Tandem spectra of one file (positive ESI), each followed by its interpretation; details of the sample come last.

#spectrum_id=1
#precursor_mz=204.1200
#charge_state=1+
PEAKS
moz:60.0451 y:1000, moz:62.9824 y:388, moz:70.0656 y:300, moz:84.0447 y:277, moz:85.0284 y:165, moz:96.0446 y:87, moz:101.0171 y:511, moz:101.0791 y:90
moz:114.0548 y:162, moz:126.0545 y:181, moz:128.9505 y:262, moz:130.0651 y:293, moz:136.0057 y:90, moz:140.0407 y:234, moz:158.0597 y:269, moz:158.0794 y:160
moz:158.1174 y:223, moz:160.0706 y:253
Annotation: Likely inorganic or metal-containing ion. This scan alone may not settle the call. Estimated probability 0.78. It comes off at 0.5 min.

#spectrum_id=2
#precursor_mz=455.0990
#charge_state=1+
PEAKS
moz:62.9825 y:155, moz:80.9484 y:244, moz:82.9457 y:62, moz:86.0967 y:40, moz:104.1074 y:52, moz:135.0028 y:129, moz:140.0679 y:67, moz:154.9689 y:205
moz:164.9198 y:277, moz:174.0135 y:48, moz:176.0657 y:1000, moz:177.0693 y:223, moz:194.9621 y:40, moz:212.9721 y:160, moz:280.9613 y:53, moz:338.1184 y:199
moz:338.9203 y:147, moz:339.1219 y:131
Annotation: Likely inorganic or metal-containing ion. This scan alone may not settle the call. Estimated probability 0.78. It comes off at 0.5 min.

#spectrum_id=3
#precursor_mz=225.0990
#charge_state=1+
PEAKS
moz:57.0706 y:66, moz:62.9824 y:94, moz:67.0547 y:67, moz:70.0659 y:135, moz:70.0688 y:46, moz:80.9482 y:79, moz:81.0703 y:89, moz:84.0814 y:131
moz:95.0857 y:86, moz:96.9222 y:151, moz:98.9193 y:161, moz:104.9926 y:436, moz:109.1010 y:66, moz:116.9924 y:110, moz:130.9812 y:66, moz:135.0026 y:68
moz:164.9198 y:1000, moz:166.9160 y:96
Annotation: Likely inorganic or metal-containing ion. This scan alone may not settle the call. Estimated probability 0.78. It comes off at 0.5 min.

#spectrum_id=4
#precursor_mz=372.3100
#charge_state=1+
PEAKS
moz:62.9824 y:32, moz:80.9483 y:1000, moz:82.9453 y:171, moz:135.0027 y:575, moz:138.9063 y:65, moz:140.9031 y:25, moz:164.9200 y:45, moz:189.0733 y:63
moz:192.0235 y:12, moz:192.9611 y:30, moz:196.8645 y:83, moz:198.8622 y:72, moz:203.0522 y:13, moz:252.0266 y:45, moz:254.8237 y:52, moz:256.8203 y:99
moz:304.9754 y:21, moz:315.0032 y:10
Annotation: Best ion formula, uncertain: C21H42NO4+. This scan alone may not settle the call. Some main peaks are unassigned, so the spectrum may be mixed. It comes off at 0.4 min.

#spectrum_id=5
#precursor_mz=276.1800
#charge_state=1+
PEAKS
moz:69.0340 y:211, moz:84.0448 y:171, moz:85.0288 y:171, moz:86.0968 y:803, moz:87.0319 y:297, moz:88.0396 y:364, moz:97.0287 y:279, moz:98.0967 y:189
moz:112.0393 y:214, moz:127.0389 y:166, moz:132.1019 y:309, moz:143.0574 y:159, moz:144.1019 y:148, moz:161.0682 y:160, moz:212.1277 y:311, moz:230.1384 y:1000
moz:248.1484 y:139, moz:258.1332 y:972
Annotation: Likely inorganic or metal-containing ion. This scan alone may not settle the call. Estimated probability 0.78. It comes off at 0.4 min.

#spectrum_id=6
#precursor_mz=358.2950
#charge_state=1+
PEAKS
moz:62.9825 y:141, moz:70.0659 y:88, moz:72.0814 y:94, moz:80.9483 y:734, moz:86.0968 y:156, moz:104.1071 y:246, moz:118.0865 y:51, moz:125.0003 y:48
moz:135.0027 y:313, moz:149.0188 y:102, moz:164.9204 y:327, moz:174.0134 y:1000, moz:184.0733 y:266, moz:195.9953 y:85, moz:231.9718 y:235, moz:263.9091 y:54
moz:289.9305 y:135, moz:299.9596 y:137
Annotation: Best ion formula, uncertain: C20H40NO4+. This spectrum alone may not be enough to confirm it. Some main peaks are unassigned, so the spectrum may be mixed. It comes off at 0.5 min.

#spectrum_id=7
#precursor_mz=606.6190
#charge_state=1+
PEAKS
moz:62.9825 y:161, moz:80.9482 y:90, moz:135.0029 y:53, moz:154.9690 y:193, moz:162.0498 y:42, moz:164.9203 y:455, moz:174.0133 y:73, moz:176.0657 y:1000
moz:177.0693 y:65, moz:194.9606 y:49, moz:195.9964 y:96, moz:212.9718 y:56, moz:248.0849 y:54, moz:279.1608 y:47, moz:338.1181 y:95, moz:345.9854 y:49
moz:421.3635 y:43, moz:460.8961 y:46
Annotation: Likely inorganic or metal-containing ion. This scan alone may not settle the call. Estimated probability 0.78. It comes off at 0.5 min.

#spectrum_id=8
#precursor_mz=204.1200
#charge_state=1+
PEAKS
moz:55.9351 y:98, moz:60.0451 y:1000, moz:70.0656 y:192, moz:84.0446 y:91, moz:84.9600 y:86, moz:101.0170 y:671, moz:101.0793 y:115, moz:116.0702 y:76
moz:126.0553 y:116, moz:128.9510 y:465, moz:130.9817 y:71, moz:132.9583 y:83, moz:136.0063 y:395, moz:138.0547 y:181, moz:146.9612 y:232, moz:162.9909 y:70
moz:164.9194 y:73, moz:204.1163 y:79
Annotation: Likely inorganic or metal-containing ion. This scan alone may not settle the call. Estimated probability 0.78. It comes off at 0.4 min.

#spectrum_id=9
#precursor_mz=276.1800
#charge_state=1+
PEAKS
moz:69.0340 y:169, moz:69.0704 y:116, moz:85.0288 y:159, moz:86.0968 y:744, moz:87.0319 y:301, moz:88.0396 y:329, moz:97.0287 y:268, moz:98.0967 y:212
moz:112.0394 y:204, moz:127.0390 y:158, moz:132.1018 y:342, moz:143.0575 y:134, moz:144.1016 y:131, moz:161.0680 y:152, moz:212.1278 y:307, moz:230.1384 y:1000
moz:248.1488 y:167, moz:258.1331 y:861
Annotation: Likely inorganic or metal-containing ion. This scan alone may not settle the call. Estimated probability 0.78. It comes off at 0.5 min.

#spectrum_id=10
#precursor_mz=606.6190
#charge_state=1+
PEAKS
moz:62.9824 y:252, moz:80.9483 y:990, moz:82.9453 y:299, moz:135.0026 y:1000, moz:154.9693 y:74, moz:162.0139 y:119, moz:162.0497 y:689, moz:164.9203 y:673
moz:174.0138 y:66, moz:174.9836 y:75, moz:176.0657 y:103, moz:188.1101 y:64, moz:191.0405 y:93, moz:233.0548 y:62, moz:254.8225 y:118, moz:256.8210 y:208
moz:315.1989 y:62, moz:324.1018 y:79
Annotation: Likely inorganic or metal-containing ion. This scan alone may not settle the call. Estimated probability 0.78. It comes off at 0.4 min.

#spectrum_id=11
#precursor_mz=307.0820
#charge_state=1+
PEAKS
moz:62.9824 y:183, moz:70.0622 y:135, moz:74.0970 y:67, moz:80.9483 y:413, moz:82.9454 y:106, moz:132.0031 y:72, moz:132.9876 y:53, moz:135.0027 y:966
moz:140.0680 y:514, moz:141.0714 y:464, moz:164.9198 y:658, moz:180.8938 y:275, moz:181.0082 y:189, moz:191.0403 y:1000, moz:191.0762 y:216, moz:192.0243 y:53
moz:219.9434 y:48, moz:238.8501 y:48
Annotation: Low-mass fragments fit 141.0714 C11H9+, 74.0970 C4H12N+. It comes off at 0.4 min.

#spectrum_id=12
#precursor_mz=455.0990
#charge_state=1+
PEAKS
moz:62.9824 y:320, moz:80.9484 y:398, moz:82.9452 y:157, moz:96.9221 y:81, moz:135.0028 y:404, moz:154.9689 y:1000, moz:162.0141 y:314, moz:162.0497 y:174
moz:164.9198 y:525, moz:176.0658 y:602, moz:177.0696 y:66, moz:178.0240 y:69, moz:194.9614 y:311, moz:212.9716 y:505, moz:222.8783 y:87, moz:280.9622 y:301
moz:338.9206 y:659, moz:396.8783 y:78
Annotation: Likely inorganic or metal-containing ion. Estimated probability 0.80. It comes off at 0.5 min.

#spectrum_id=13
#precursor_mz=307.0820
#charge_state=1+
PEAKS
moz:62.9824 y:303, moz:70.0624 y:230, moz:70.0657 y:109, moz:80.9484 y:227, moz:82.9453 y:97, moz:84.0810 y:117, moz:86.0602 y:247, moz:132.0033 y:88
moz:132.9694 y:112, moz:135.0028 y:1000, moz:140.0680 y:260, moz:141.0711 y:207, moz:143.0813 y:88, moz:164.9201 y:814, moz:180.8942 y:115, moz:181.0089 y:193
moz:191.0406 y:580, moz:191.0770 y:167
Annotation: Low-mass fragments fit 141.0711 C11H9+, 86.0602 C4H8NO+, 84.0810 C5H10N+, 70.0657 C4H8N+. It comes off at 0.5 min.

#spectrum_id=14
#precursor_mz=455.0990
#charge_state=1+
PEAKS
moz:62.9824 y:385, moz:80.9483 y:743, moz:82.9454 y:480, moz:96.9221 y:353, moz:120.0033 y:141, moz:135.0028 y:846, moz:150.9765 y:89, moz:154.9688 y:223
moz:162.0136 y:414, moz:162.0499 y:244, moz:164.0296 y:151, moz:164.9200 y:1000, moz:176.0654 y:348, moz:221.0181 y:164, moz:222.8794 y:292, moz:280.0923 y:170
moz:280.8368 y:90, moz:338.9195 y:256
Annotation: Likely inorganic or metal-containing ion. This scan alone may not settle the call. Estimated probability 0.78. It comes off at 0.4 min.

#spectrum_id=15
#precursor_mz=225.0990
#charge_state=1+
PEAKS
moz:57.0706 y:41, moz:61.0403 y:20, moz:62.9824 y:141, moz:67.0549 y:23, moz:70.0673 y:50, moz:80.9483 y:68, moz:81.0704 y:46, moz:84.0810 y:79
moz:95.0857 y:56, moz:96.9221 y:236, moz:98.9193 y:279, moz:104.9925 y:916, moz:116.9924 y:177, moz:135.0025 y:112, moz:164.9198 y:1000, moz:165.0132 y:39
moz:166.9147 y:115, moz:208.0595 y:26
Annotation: Likely inorganic or metal-containing ion. This scan alone may not settle the call. Estimated probability 0.78. It comes off at 0.4 min.

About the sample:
Sample origin: Papio
Mass spectrometer: Q Exactive
Preparation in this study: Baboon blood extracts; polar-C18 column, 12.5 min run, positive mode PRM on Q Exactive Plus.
Material: blood
Method: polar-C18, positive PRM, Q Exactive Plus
Project: Massive UTEP BB Pos PRM 04192019
MassIVE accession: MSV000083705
